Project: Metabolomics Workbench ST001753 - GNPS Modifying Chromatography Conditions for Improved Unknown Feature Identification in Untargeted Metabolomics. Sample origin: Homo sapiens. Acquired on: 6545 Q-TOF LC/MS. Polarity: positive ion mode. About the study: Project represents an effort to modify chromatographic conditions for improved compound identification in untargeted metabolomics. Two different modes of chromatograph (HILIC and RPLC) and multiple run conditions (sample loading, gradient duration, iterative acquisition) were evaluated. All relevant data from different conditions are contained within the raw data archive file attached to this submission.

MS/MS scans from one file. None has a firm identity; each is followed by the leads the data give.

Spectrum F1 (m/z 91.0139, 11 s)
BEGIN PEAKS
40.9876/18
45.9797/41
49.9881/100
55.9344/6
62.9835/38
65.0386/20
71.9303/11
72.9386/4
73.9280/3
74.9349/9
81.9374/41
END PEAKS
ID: Reads as inorganic or metal-containing ion.

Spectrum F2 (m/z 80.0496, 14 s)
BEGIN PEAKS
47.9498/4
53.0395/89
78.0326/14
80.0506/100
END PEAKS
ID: Ion formula probably C5H6N+.

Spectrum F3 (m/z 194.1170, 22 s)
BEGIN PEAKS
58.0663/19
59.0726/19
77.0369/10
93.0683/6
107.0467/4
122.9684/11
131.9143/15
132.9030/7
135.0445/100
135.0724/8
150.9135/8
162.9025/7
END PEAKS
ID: C11H16NO2+; most likely C11H15NO2 as [M+H]+. No structure assigned. A better scan would help confirm this.
Annotated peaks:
135.0445 = C8H7O2+

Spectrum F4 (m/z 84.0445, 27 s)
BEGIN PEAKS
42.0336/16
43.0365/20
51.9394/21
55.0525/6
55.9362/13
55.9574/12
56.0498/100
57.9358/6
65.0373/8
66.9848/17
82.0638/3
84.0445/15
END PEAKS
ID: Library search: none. Tentative formulas, best first: C4H6NO+, score 0.13. Precursor loses CO to 56.0498, C2H2O to 42.0336. Low-mass fragments fit 56.0498 C3H6N+, 42.0336 C2H4N+.

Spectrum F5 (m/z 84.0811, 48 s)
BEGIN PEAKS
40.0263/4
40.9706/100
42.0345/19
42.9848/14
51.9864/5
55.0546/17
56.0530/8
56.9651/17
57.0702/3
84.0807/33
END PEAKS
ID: Ion formula probably C5H10N+. A better scan would help confirm this. Much of the strong signal is not assigned to this ion.

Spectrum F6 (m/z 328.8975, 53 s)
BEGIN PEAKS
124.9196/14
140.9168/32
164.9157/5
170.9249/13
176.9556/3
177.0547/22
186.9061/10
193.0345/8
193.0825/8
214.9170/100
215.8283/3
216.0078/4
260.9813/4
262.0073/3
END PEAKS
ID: Reads as inorganic or metal-containing ion.

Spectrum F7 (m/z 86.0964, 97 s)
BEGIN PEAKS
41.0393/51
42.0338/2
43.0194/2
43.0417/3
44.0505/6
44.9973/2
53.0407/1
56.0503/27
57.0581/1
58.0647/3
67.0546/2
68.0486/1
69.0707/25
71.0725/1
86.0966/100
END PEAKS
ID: C5H12N+; most likely C5H11N as [M+H]+. No structure assigned. A better scan would help confirm this.
Annotated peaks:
41.0393 = C3H5+
56.0503 = C3H6N+
58.0647 = C3H8N+
69.0707 = C5H9+
86.0966 = C5H12N+ precursor
Candidates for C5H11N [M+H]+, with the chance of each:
0.20 Piperidine, C1CCNCC1
0.07 pentan-3-imine, CCC(=N)CC
0.05 2-ethyl-3-methylaziridine, CCC1NC1C
0.03 2-ethyl-2-methylaziridine, CCC1(C)CN1
0.03 1-ethylcyclopropan-1-amine, CCC1(N)CC1
0.62 other

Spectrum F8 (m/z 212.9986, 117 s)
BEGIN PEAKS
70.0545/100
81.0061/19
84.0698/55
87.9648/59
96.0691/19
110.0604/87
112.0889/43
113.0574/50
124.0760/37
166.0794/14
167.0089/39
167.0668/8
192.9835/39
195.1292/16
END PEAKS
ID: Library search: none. Formula: undetermined.

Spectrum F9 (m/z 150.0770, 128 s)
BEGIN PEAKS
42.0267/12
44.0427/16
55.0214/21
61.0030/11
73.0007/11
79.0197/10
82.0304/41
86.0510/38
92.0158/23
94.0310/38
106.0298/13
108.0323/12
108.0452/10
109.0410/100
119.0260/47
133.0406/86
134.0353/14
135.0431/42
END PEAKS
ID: Ion formula C6H8N5+; adduct and structure open.

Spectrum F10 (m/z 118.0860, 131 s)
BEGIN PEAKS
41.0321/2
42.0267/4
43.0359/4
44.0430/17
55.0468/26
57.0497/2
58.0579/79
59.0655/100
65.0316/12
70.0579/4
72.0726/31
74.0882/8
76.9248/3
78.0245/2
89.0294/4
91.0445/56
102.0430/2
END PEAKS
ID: Ion formula C5H12NO2+; adduct and structure open. Much of the strong signal is not assigned to this ion.

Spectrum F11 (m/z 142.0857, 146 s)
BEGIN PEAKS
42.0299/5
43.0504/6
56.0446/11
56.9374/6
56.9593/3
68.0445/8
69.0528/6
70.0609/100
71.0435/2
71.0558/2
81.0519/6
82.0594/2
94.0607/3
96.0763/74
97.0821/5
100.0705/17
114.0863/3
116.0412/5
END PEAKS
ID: Ion formula probably C7H12NO2+. The call may need more than this one scan. Much of the strong signal is not assigned to this ion.

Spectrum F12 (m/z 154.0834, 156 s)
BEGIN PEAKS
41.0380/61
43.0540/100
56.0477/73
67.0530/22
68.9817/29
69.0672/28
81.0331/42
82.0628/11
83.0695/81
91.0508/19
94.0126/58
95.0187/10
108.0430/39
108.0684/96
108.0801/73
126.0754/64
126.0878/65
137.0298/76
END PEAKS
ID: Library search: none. Formula: undetermined. Precursor loses CO to 126.0878. Low-mass fragments fit 43.0540 C3H7+, 41.0380 C3H5+.

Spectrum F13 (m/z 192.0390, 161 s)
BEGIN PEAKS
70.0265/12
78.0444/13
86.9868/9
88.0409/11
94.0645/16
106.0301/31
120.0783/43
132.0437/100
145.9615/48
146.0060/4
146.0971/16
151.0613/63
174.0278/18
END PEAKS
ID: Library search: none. Formula: undetermined. Precursor loses H2O to 174.0278.

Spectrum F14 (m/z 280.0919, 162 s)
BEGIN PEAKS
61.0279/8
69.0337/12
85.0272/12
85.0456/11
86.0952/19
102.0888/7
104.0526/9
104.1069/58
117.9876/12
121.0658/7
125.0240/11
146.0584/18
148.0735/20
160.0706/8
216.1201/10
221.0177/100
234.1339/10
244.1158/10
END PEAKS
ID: [M+Na]+ of C8H20NO6P; best candidate, uncertain: Glycero-3-phosphocholine, C[N+](C)(C)CCOP(=O)([O-])OCC(O)CO. Likely class: Glycerophospholipids.
Annotated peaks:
61.0279 = C2H5O2+
69.0337 = C4H5O+
85.0272 = C4H5O2+
104.1069 = C5H14NO+
125.0240 = C6H5O3+
221.0177 = C5H11NaO6P+
Candidates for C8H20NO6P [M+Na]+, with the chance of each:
0.58 Glycero-3-phosphocholine, C[N+](C)(C)CCOP(=O)([O-])OCC(O)CO
0.09 beta-glycerylphosphocholine, C[N+](C)(C)CCOP(=O)([O-])OC(CO)CO
0.33 other

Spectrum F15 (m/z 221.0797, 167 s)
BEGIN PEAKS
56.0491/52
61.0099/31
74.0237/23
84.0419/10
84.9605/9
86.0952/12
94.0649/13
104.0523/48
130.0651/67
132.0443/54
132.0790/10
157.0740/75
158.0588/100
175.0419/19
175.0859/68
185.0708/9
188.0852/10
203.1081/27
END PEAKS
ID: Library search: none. Formula: undetermined. Low-mass fragments fit 130.0651 C9H8N+, 74.0237 C2H4NO2+, 56.0491 C3H6N+. Possible markers: 130.0651 (indole methylene).
